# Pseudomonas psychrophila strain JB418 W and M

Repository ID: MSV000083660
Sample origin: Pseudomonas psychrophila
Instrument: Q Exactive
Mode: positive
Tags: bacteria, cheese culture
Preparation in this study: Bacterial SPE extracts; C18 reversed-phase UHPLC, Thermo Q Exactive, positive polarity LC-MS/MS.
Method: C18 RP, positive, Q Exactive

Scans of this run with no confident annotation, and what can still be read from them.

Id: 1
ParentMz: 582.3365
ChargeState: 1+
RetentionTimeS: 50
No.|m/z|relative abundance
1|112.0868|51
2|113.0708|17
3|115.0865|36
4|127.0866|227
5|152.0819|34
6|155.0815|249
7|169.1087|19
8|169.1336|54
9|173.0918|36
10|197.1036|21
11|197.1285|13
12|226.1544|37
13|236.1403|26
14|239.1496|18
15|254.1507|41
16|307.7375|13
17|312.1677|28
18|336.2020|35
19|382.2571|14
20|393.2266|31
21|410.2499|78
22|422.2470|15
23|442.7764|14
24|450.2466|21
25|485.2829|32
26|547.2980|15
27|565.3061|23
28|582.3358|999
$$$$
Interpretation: Fragments with one fitting formula: 173.0918 C7H13N2O3+, 127.0866 C6H11N2O+, 115.0865 C5H11N2O+, 113.0708 C5H9N2O+, 112.0868 C5H10N3+.

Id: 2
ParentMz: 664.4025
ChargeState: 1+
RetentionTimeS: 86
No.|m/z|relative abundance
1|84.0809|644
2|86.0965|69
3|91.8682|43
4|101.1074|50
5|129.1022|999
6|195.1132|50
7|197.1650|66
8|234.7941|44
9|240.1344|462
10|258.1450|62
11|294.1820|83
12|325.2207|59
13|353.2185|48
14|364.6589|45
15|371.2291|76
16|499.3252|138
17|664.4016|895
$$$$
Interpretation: Fragments with one fitting formula: 101.1074 C5H13N2+, 86.0965 C5H12N+, 84.0809 C5H10N+. Commonly read as 84.0809 (lysine or pipecolate immonium), though other structures fit.

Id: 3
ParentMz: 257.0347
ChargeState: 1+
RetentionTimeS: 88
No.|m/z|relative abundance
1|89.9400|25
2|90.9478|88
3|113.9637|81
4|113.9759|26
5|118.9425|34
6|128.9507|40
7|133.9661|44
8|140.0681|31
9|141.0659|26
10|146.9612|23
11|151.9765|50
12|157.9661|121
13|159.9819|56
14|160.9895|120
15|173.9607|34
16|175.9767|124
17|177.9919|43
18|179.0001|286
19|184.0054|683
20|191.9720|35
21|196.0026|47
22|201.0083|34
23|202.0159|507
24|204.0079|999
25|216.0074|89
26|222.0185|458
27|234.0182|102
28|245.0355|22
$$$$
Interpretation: Reads as iron adduct ion (FeC9H15NO4+). Confidence 0.95.

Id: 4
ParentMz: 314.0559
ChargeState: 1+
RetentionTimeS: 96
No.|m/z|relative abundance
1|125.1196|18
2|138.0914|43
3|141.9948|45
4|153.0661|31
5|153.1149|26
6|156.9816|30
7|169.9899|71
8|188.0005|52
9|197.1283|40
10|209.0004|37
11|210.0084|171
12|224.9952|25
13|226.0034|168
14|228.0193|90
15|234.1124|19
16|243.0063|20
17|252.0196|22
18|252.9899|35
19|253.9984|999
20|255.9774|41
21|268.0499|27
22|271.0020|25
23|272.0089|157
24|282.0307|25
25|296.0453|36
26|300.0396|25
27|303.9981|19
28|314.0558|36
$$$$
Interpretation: Precursor loses C3H6 to 272.0089.

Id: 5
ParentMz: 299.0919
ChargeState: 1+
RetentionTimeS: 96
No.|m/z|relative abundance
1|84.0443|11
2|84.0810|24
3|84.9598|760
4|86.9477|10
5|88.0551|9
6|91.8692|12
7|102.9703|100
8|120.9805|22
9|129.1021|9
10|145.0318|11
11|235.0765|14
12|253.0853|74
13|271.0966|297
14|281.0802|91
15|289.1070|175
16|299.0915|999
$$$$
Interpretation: Reads as calcium adduct ion (CaC11H19N2O5+). Confidence 0.66.

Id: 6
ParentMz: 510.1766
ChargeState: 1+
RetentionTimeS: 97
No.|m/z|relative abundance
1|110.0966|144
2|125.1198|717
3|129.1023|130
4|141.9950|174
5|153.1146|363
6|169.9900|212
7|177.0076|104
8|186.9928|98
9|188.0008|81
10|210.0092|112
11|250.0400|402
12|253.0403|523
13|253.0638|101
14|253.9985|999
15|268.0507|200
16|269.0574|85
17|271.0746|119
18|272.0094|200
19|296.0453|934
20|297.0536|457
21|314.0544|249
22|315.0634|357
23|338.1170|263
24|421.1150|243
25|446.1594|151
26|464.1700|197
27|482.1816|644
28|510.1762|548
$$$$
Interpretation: Precursor loses CO to 482.1816, CH2O2 to 464.1700, CH2O2 + H2O to 446.1594. Fragments with one fitting formula: 129.1023 C6H13N2O+, 110.0966 C7H12N+.

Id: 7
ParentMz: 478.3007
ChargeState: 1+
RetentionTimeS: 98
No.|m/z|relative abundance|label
1|84.0808|12|C5H10N+
2|84.9597|32|
3|123.0891|31|C5H12N2Na+
4|129.1017|7|
5|138.0524|16|C5H9NNaO2+
6|151.0840|33|C6H12N2NaO+
7|154.0834|19|C6H13NNaO2+
8|215.1163|11|
9|222.1581|6|
10|232.1418|9|
11|249.1685|19|
12|250.1518|11|
13|251.1366|6|
14|268.1345|7|
15|268.1632|115|C11H23N3NaO3+
16|271.0957|11|
17|281.0811|6|
18|299.0917|52|
19|300.0945|48|
20|317.1017|12|
21|318.1045|17|
22|335.2420|126|C16H32N4NaO2+ (loss of C6H9NO3)
23|350.2043|7|
24|363.2365|21|C17H32N4NaO3+ (loss of C5H9NO2)
25|381.2472|252|C17H34N4NaO4+ (loss of C5H7NO)
26|434.3080|6|
27|450.3036|11|C21H41N5NaO4+ (loss of CO)
28|478.2998|999|precursor
$$$$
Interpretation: Tentative composition C22H41N5NaO5+. Confidence 0.80.

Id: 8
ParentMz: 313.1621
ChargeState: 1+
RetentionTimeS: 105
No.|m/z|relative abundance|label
1|80.0233|47|
2|84.0811|12|
3|84.9600|12|
4|86.0962|12|
5|95.0467|76|C4H8NaO+
6|121.0627|15|
7|123.0416|290|C5H8NaO2+ (loss of C9H18O4)
8|125.0211|18|
9|137.0570|37|
10|138.0652|129|
11|162.0530|12|
12|165.0518|24|
13|181.0834|999|C8H14NaO3+ (loss of C6H12O3)
14|183.0627|433|C7H12NaO4+ (loss of C7H14O2)
15|187.9975|11|
16|192.9108|15|
17|195.0987|120|C9H16NaO3+ (loss of C5H10O3)
18|198.9895|19|
19|213.7672|12|
20|227.8236|12|
21|255.0653|23|
22|255.1199|43|C11H20NaO5+ (loss of C3H6O)
23|283.1141|27|
24|285.0576|134|
25|303.0692|132|
26|313.1617|674|precursor
$$$$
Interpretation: Likely formula C14H26O6 ([M+Na]+, ion C14H26NaO6+). Confidence 0.88.

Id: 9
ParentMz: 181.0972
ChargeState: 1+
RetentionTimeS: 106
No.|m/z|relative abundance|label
1|79.0542|24|C6H7+ (loss of C3H6N2O2)
2|84.0443|32|C4H6NO+ (loss of C5H7NO)
3|93.0695|27|C7H9+ (loss of C2H4N2O2)
4|97.0289|24|C5H5O2+ (loss of C4H8N2)
5|111.9684|216|
6|121.0647|33|C8H9O+ (loss of CH4N2O)
7|121.0842|45|
8|121.1013|86|
9|123.0413|145|
10|123.0803|342|C8H11O+ (loss of CH2N2O)
11|125.0709|406|C6H9N2O+ (loss of C3H4O)
12|129.9791|68|
13|135.0801|34|
14|139.9634|52|
15|141.9773|31|
16|153.0667|58|C7H9N2O2+ (loss of C2H4)
17|153.1022|230|C8H13N2O+ (loss of CO)
18|157.9737|54|
19|163.0753|32|
20|163.1120|26|
21|181.0972|999|precursor
$$$$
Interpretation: Tentative composition C9H13N2O2+. May be an in-source fragment. Confidence 0.65.

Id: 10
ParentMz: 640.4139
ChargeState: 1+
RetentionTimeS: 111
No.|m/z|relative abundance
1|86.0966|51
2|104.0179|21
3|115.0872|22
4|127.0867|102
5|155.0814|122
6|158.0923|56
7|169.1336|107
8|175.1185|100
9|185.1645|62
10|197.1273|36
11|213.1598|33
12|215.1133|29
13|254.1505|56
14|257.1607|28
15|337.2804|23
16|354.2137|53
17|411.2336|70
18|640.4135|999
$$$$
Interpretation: Fragments with one fitting formula: 158.0923 C6H12N3O2+, 127.0867 C6H11N2O+, 115.0872 C5H11N2O+, 86.0966 C5H12N+. Commonly read as 86.0966 (leucine or isoleucine immonium), though other structures fit.

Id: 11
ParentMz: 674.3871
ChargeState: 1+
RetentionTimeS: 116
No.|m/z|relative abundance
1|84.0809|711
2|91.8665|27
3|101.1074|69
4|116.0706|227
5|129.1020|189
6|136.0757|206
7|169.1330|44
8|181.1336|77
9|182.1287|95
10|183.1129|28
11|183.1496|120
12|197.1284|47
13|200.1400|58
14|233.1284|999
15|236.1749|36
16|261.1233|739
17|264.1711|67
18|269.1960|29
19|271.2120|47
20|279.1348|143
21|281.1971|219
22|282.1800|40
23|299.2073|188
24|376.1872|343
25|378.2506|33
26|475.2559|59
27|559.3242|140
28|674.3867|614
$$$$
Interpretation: Fragments with one fitting formula: 116.0706 C5H10NO2+, 101.1074 C5H13N2+, 84.0809 C5H10N+. Commonly read as 84.0809 (lysine or pipecolate immonium), though other structures fit.

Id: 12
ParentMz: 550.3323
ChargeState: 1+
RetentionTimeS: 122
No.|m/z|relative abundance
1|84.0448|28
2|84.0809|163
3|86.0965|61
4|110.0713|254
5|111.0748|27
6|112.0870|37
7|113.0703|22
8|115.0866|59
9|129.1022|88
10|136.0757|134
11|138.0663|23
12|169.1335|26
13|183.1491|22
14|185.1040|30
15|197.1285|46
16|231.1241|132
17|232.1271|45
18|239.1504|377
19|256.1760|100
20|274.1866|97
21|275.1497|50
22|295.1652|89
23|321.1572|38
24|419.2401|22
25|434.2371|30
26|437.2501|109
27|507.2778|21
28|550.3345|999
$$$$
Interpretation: Fragments with one fitting formula: 136.0757 C8H10NO+, 115.0866 C5H11N2O+, 113.0703 C5H9N2O+, 86.0965 C5H12N+, 84.0809 C5H10N+, 84.0448 C4H6NO+. Commonly read as 136.0757 (tyrosine immonium), 86.0965 (leucine or isoleucine immonium), 84.0809 (lysine or pipecolate immonium), though other structures fit.

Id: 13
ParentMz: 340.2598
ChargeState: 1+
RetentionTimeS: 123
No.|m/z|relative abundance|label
1|96.0807|206|C6H10N+
2|97.0647|11|
3|113.1072|103|C6H13N2+
4|114.0913|231|C6H12NO+
5|209.1648|520|C12H21N2O+ (loss of C6H13NO2)
6|226.1915|61|C12H24N3O+ (loss of C6H10O2)
7|227.1754|219|C12H23N2O2+ (loss of C6H11NO)
8|228.1593|18|
9|322.2488|999|C18H32N3O2+ (loss of H2O)
10|340.2594|858|precursor
$$$$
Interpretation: [M+H]+ of C18H33N3O3, probably O=C1CCCCCNC(=O)CCCCCNC(=O)CCCCCN1. Likely class: Lactams. Confidence 0.75.
Candidates for C18H33N3O3 [M+H]+, with the chance of each: O=C1CCCCCNC(=O)CCCCCNC(=O)CCCCCN1 0.75; not listed 0.25

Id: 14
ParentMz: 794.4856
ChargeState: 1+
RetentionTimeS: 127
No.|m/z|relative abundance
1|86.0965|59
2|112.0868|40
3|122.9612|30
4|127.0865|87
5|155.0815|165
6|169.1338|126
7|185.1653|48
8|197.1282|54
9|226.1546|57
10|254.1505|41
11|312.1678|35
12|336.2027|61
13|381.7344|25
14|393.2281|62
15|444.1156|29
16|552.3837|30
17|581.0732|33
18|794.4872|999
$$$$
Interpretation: Fragments with one fitting formula: 169.1338 C9H17N2O+, 112.0868 C5H10N3+, 86.0965 C5H12N+. Commonly read as 86.0965 (leucine or isoleucine immonium), though other structures fit.

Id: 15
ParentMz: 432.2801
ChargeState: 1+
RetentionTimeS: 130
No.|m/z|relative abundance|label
1|87.0441|55|C4H7O2+
2|89.0597|999|C4H9O2+ from *CCOCCO
3|131.0702|18|
4|133.0858|691|C6H13O3+ from *CCOCCOCCO
5|175.0966|11|
6|177.1121|202|C8H17O4+ from *CCOCCOCCOCCO
7|221.1384|40|
8|239.1496|11|
9|283.1746|13|
10|327.2018|18|
11|371.2266|25|
12|415.2537|180|C18H39O10+ (loss of NH3)
$$$$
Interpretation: [M+NH4]+ of C18H38O10, probably Nonaethylene glycol, OCCOCCOCCOCCOCCOCCOCCOCCOCCO. Likely class: Organooxygen compounds. Confidence 0.88.
Candidates for C18H38O10 [M+NH4]+, with the chance of each: Nonaethylene glycol, OCCOCCOCCOCCOCCOCCOCCOCCOCCO 0.88; not listed 0.12

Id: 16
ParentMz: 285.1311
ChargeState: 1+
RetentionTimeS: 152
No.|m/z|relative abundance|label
1|81.0698|30|
2|91.0541|44|C7H7+ (loss of C5H15NaO6)
3|91.8678|33|
4|93.0699|30|
5|97.0260|28|
6|97.0648|34|C6H9O+ (loss of C6H13NaO5)
7|103.0387|46|C4H7O3+ (loss of C8H15NaO3)
8|107.0857|36|C8H11+ (loss of C4H11NaO6)
9|109.0645|34|C7H9O+ (loss of C5H13NaO5)
10|119.0853|56|C9H11+ (loss of C3H11NaO6)
11|121.1008|46|C9H13+ (loss of C3H9NaO6)
12|123.0416|592|C5H8NaO2+ (loss of C7H14O4)
13|123.0800|39|C8H11O+ (loss of C4H11NaO5)
14|125.0209|44|C4H6NaO3+ (loss of C8H16O3)
15|131.0857|66|C10H11+ (loss of C2H11NaO6)
16|133.1008|37|C10H13+ (loss of C2H9NaO6)
17|137.0573|141|C6H10NaO2+ (loss of C6H12O4)
18|147.1168|81|C11H15+ (loss of CH7NaO6)
19|149.0961|34|C10H13O+ (loss of C2H9NaO5)
20|157.1011|38|
21|175.1118|128|
22|179.0670|33|C8H12NaO3+ (loss of C4H10O3)
23|193.1225|74|C12H17O2+ (loss of H5NaO4)
24|197.0783|771|C8H14NaO4+ (loss of C4H8O2)
25|211.0939|227|C9H16NaO4+ (loss of C3H6O2)
26|249.1477|34|
27|267.1593|40|
28|285.1311|999|precursor
$$$$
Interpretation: Likely formula C12H22O6 ([M+Na]+, ion C12H22NaO6+). Confidence 0.75.

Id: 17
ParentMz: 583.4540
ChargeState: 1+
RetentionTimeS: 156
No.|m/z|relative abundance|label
1|96.0807|67|C6H10N+
2|113.1072|31|
3|114.0913|231|C6H12NO+
4|208.1805|16|
5|209.1648|213|C12H21N2O+
6|226.1914|63|C12H24N3O+
7|227.1755|26|
8|228.1594|89|C12H22NO3+
9|321.2649|21|
10|322.2488|173|C18H32N3O2+
11|339.2751|43|C18H35N4O2+
12|340.2593|15|
13|341.2435|34|
14|434.3488|16|
15|435.3328|132|C24H43N4O3+ (loss of C6H16N2O2)
16|452.3591|16|
17|453.3431|38|
18|548.4167|315|C30H54N5O4+ (loss of H2O + NH3)
19|566.4275|999|C30H56N5O5+ (loss of NH3)
$$$$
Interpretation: Likely formula C30H55N5O5 ([M+NH4]+, ion C30H59N6O5+). Confidence 0.73.
Candidates for C30H55N5O5 [M+NH4]+, with the chance of each: O=C1CCCCCNC(=O)CCCCCNC(=O)CCCCCNC(=O)CCCCCNC(=O)CCCCCN1 0.49; not listed 0.51

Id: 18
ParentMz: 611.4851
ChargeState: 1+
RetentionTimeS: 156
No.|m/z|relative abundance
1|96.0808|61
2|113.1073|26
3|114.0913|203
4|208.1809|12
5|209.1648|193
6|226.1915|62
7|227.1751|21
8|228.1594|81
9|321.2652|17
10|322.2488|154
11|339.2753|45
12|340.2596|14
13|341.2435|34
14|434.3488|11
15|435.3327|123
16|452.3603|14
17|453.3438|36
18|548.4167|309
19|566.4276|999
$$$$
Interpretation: Precursor loses C2H7N to 566.4276. Fragments with one fitting formula: 96.0808 C6H10N+.

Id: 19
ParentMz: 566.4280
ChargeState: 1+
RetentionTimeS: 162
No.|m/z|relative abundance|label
1|79.0544|7|
2|91.8666|5|
3|96.0807|116|C6H10N+
4|113.1073|52|C6H13N2+
5|114.0913|390|C6H12NO+
6|115.0755|5|
7|132.1020|11|
8|208.1808|20|C12H22N3+
9|209.1647|309|C12H21N2O+
10|210.1488|16|
11|226.1913|107|C12H24N3O+
12|227.1752|40|C12H23N2O2+
13|228.1593|140|C12H22NO3+
14|245.1853|7|
15|321.2647|28|
16|322.2486|230|C18H32N3O2+
17|323.2330|7|
18|339.2753|59|C18H35N4O2+
19|340.2592|21|C18H34N3O3+
20|341.2429|49|C18H33N2O4+
21|434.3498|18|C24H44N5O2+ (loss of C6H12O3)
22|435.3327|175|C24H43N4O3+ (loss of C6H13NO2)
23|452.3600|22|C24H46N5O3+ (loss of C6H10O2)
24|453.3431|52|C24H45N4O4+ (loss of C6H11NO)
25|530.4039|6|
26|548.4164|424|C30H54N5O4+ (loss of H2O)
27|566.4271|999|precursor
$$$$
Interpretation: Tentatively O=C1CCCCCNC(=O)CCCCCNC(=O)CCCCCNC(=O)CCCCCNC(=O)CCCCCN1 (C30H55N5O5, [M+H]+). Confidence 0.58.
Candidates for C30H55N5O5 [M+H]+, with the chance of each: O=C1CCCCCNC(=O)CCCCCNC(=O)CCCCCNC(=O)CCCCCNC(=O)CCCCCN1 0.58; not listed 0.42
